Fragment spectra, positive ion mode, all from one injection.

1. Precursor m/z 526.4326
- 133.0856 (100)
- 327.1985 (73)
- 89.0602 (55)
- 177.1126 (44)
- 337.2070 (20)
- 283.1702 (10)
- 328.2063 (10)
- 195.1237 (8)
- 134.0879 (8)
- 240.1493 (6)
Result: Best ion formula, uncertain: C27H60NO8+. This spectrum alone may not be enough to confirm it. Retention time: 8.1 min.
Assigned peaks: m/z 195.1237 C8H19O5+
Structure candidates for C27H56O8 [M+NH4]+, most likely first: CCCCCCCCCCCCCOCCOCCOCCOCCOCCOCCOCCO, p=11% | CC(C)CCCCCCCCCCOCCOCCOCCOCCOCCOCCOCCO, p=9% | other, p=80%

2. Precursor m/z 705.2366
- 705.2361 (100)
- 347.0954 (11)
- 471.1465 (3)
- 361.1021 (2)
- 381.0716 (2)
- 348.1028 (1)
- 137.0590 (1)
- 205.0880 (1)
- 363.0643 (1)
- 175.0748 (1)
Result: [M+Na]+ of C32H42O16; a weak lead is COc1cc(C2OCC3C(c4ccc(OC5OC(COC6OC(CO)C(O)C(O)C6O)C(O)C(O)C5O)c(OC)c4)OCC23)ccc1O or something close to it. Likely class: Lignan glycosides. Retention time: 3.7 min.
Assigned peaks: m/z 347.0954 C12H20NaO10+ | m/z 705.2361 C32H42NaO16+ (precursor)

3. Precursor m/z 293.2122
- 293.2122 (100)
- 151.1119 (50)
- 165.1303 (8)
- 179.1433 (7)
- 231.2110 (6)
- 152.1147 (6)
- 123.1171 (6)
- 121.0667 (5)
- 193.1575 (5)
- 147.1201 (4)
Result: The ion is C18H29O3+. A better scan would help confirm this. Retention time: 6.8 min.
Assigned peaks: m/z 123.1171 C9H15+ (loss of C9H14O3) | m/z 151.1119 C10H15O+ (loss of C8H14O2) | m/z 179.1433 C12H19O+ (loss of C6H10O2) | m/z 231.2110 C17H27+ (loss of CH2O3) | m/z 293.2122 C18H29O3+ (precursor)

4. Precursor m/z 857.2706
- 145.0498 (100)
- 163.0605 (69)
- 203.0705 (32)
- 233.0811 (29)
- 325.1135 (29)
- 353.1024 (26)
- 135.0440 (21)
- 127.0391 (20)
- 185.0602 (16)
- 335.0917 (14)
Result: [M+H]+ of C38H48O22; a weak lead is OCC1OC(OCC2OC(Oc3cc4c(cc3C3OCC5C(c6ccc7c(c6)OCO7)OCC35)OCO4)C(OC3OC(CO)C(O)C(O)C3O)C(O)C2O)C(O)C(O)C1O or something close to it. Retention time: 4.2 min.
Assigned peaks: m/z 127.0391 C6H7O3+ | m/z 135.0440 C8H7O2+ | m/z 145.0498 C6H9O4+ | m/z 163.0605 C6H11O5+ | m/z 185.0602 C12H9O2+ | m/z 203.0705 C12H11O3+ | m/z 233.0811 C13H13O4+ | m/z 325.1135 C12H21O10+ | m/z 335.0917 C20H15O5+ | m/z 353.1024 C20H17O6+
Structure candidates for C38H48O22 [M+H]+, most likely first: OCC1OC(OCC2OC(Oc3cc4c(cc3C3OCC5C(c6ccc7c(c6)OCO7)OCC35)OCO4)C(OC3OC(CO)C(O)C(O)C3O)C(O)C2O)C(O)C(O)C1O, p=27% | OCC1OC(OCC2OC(Oc3cc4c(cc3C3OCC5C(c6ccc7c(c6)OCO7)OCC35)OCO4)C(O)C(OC3OC(CO)C(O)C(O)C3O)C2O)C(O)C(O)C1O, p=12% | OCC1OC(OCC2OC(OCC3OC(Oc4cc5c(cc4C4OCC6C(c7ccc8c(c7)OCO8)OCC46)OCO5)C(O)C(O)C3O)C(O)C(O)C2O)C(O)C(O)C1O, p=7% | other, p=54%

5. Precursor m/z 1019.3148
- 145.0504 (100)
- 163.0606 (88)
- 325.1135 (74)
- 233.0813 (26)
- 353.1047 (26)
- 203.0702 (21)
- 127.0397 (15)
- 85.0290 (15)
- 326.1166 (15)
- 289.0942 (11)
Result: Small ions: 127.0397 C6H7O3+, 85.0290 C4H5O2+. Retention time: 4.0 min.

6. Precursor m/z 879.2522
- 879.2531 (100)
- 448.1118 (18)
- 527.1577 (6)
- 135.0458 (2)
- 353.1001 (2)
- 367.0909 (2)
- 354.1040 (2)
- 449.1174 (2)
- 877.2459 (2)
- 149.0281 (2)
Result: [M+Na]+ of C38H48O22; a weak lead is O=C(c1ccc2c(c1)OCO2)C1COC(c2ccc3c(c2)OCO3)C1COC1OC(CO)C(OC2OC(CO)C(OC3OC(CO)C(O)C(O)C3O)C(O)C2O)C(O)C1O or something close to it. Another ion of the same compound would help confirm this. Retention time: 4.1 min.
Assigned peaks: m/z 353.1001 C18H18NaO6+

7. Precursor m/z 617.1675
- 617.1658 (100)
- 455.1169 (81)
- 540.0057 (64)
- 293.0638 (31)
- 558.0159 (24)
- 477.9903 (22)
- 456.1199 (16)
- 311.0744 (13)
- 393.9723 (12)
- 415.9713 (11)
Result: Precursor loses C6H10O5 to 455.1169, C12H20O10 to 293.0638. Retention time: 0.5 min.

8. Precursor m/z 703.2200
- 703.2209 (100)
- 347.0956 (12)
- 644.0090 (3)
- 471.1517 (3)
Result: Best ion formula, uncertain: C32H40NaO16+. Retention time: 4.3 min.
Assigned peaks: m/z 347.0956 C12H20NaO10+ | m/z 471.1517 C21H27O12+ | m/z 703.2209 C32H40NaO16+ (precursor)

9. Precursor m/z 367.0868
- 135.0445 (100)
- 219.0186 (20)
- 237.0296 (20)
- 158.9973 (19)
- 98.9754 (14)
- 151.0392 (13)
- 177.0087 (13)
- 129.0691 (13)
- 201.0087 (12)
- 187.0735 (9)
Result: Reads as calcium adduct ion (CaC7H23N2O12+). Retention time: 4.5 min.

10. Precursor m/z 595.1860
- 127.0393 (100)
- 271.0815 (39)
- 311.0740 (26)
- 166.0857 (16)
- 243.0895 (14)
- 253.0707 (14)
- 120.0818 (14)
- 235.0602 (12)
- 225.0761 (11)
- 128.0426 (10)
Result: Precursor loses C12H20O10 to 271.0815. Small ions: 120.0818 C8H10N+. Retention time: 0.5 min.

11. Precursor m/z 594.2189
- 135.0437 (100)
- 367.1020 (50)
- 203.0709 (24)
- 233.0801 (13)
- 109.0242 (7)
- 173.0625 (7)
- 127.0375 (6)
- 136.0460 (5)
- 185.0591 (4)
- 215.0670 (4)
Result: Ion C28H36NO13+, likely [M+NH4]+ of C28H32O13; structure open. Another ion of the same compound would help confirm this. Retention time: 5.3 min.
Assigned peaks: m/z 135.0437 C8H7O2+ | m/z 203.0709 C12H11O3+ | m/z 367.1020 C17H19O9+

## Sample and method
Source given for the study: food metagenome
Mass spectrometer: maXis
Preparation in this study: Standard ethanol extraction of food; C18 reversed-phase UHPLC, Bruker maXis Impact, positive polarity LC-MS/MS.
Method: C18 RP-UHPLC, maXis Impact, positive LC-MS/MS
Material: Cracker_snack
Extract: ethanol
Dataset: GFOP - Food - Plate13 complex
Keywords: Global FoodOmics, GFOP, food, complex foods, metabolome, microbiome
